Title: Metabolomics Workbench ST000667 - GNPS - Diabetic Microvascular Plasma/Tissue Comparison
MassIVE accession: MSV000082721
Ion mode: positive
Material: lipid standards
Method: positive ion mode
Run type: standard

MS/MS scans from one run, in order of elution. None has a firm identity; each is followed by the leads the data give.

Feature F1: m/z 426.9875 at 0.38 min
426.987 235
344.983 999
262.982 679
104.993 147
Likely inorganic or metal-containing ion.

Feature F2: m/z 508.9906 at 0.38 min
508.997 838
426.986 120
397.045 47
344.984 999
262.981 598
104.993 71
Likely inorganic or metal-containing ion.

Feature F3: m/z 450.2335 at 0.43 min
450.231 371 C20H36NO10+ (precursor)
433.205 999 C20H33O10+
389.178 78 C18H29O9+
217.106 51 C10H17O5+
173.080 51 C8H13O4+
155.070 185 C8H11O3+
Likely 1,4,7,14,17,20-hexaoxacyclohexacosane-8,13,21,26-tetrone, O=C1CCCCC(=O)OCCOCCOC(=O)CCCCC(=O)OCCOCCO1 (C20H32O10, [M+NH4]+). Class: Carboxylic acids and derivatives.
Possible structures for C20H32O10 [M+NH4]+ (probability): 1,4,7,14,17,20-hexaoxacyclohexacosane-8,13,21,26-tetrone, O=C1CCCCC(=O)OCCOCCOC(=O)CCCCC(=O)OCCOCCO1: 74%; none of these: 26%

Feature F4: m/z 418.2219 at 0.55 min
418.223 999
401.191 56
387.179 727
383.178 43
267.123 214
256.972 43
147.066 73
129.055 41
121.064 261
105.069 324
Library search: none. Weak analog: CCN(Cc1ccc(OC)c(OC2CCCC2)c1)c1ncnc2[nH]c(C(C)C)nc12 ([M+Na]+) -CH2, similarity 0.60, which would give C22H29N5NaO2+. Candidate ion formulas, none certain: C23H32NO6+ 0.35. Neutral losses: CH5N to 387.179.

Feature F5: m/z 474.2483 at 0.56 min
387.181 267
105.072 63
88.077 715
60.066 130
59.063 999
Ion formula probably C27H32N5O3+.

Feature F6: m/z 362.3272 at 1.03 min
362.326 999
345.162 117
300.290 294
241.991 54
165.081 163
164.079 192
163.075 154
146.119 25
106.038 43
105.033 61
Likely CCCCCCCCCCCCN(CCOCCO)CCOCCO or a close isomer (C20H43NO4, [M+H]+).

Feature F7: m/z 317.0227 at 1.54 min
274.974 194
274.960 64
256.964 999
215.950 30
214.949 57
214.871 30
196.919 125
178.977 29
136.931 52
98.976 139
Likely inorganic or metal-containing ion.

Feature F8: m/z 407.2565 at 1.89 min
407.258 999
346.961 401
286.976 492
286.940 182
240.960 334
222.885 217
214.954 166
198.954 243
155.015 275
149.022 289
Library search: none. No confident formula.

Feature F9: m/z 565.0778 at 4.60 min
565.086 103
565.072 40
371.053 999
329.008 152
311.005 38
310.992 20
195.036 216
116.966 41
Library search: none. Candidate ion formulas, none certain: C16H27N2O16P2+ 0.13.

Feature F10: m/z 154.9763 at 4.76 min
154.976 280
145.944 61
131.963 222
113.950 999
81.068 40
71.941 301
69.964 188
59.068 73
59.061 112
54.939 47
Likely inorganic or metal-containing ion.

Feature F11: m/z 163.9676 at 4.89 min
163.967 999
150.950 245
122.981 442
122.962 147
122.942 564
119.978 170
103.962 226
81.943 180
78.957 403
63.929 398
Likely inorganic or metal-containing ion.

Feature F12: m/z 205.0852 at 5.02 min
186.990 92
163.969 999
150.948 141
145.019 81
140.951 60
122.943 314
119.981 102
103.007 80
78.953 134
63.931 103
Likely inorganic or metal-containing ion.

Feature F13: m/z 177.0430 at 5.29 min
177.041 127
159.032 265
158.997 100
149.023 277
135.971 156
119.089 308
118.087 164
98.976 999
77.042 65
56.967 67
Likely metal adduct ion.

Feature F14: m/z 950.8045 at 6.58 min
950.796 288 C57H108NO9+ (precursor)
933.772 648 C57H105O9+
915.758 105 C57H103O8+
906.511 26
897.756 102 C57H101O7+
879.740 999 C57H99O6+
830.441 23
617.518 52 C39H69O5+
599.500 174
579.533 86 C37H71O4+
Ion formula probably C57H108NO9+.

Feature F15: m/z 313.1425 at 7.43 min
313.143 434 C19H21O4+ (precursor)
269.042 40
239.070 76 C15H11O3+
205.086 806 C12H13O3+
149.023 919 C8H5O3+
91.055 999 C7H7+
65.038 59 C5H5+
59.060 113
Likely Benzyl butyl phthalate, CCCCOC(=O)c1ccccc1C(=O)OCc1ccccc1 or a close isomer (C19H20O4, [M+H]+). Class: Benzene and substituted derivatives.
Possible structures for C19H20O4 [M+H]+ (probability): Benzyl butyl phthalate, CCCCOC(=O)c1ccccc1C(=O)OCc1ccccc1: 45%; none of these: 55%

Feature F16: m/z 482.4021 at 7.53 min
482.405 999 C25H56NO7+ (precursor)
465.473 47
465.437 47
465.390 314
465.359 71
423.953 68
357.072 62
283.176 468 C12H27O7+
221.140 65
133.086 213
Ion formula probably C25H56NO7+. The call may need more than this one scan.
Possible structures for C25H52O7 [M+NH4]+ (probability): CCCCCCCCCCCCCOCCOCCOCCOCCOCCOCCO: 16%; CCCCCCCCCCCC(C)OCCOCCOCCOCCOCCOCCO (in silico): 6%; none of these: 78%

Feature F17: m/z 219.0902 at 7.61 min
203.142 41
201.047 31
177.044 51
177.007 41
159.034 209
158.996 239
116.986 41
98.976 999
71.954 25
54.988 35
Likely metal adduct ion.

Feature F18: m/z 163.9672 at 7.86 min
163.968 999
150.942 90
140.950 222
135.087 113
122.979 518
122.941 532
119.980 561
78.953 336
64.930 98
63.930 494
Likely inorganic or metal-containing ion.

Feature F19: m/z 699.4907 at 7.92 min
699.493 999 C37H73NaO8P+ (precursor)
601.514 224 C37H70NaO4+
579.533 182 C35H72NaO4+
552.496 6
447.251 7
429.239 9 C20H39NaO6P+
253.259 6
120.969 8
Likely formula C37H73O8P ([M+Na]+, ion C37H73NaO8P+). Class: Glycerophospholipids.

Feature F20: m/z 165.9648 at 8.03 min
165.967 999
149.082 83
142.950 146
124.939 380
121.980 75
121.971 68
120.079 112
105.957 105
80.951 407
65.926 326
Likely inorganic or metal-containing ion.

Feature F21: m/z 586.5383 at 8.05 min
569.475 50
569.424 57
551.502 999 C35H67O4+
313.272 191 C19H37O3+
196.038 25
195.036 48
Ion formula probably C35H72NO5+.

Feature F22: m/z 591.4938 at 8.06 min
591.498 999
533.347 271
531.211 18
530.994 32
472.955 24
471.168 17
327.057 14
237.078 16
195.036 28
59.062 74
Composition C35H68NaO5+; not identified further. Another ion of the same compound would help confirm this.

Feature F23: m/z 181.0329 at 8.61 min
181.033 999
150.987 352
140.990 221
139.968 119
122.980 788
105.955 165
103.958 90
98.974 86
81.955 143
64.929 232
Likely inorganic or metal-containing ion.

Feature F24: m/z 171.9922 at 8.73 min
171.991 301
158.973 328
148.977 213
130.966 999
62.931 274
Likely inorganic or metal-containing ion.

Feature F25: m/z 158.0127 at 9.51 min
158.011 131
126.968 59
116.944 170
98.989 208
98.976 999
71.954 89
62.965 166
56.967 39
Likely inorganic or metal-containing ion.

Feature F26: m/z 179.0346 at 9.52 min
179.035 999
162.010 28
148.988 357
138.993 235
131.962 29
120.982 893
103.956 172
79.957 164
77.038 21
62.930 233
Likely iron adduct ion: FeC3H13N3O2+.

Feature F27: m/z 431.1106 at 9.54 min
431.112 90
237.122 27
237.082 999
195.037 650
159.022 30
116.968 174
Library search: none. No confident formula.

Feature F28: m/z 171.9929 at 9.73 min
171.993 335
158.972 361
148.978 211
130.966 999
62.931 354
Likely inorganic or metal-containing ion.

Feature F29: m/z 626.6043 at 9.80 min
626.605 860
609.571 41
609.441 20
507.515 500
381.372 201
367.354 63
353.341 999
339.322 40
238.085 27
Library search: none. Candidate ion formulas, none certain: C39H80NO4+ 0.79. If C39H80NO4+: assigned ions: 507.515 C34H67O2+, 381.372 C25H49O2+, 367.354 C24H47O2+, 353.341 C23H45O2+.

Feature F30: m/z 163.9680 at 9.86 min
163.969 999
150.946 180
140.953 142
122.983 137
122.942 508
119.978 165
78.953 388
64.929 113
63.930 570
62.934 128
Likely inorganic or metal-containing ion.

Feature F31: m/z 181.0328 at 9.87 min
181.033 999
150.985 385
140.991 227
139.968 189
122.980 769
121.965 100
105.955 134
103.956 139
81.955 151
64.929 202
Likely inorganic or metal-containing ion.

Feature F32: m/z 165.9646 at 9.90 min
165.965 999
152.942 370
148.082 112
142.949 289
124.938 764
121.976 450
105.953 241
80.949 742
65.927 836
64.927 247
Likely inorganic or metal-containing ion.

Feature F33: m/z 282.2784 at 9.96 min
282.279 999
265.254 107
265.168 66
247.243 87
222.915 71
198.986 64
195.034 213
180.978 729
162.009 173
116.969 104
Ion formula probably C18H36NO+.

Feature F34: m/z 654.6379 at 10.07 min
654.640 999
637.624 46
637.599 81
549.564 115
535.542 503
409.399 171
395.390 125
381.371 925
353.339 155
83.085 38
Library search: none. Candidate ion formulas, none certain: C41H84NO4+ 0.84. If C41H84NO4+: peaks explained: 549.564 C37H73O2+, 535.542 C36H71O2+, 395.390 C26H51O2+, 381.371 C25H49O2+, 353.339 C23H45O2+, 83.085 C6H11+.
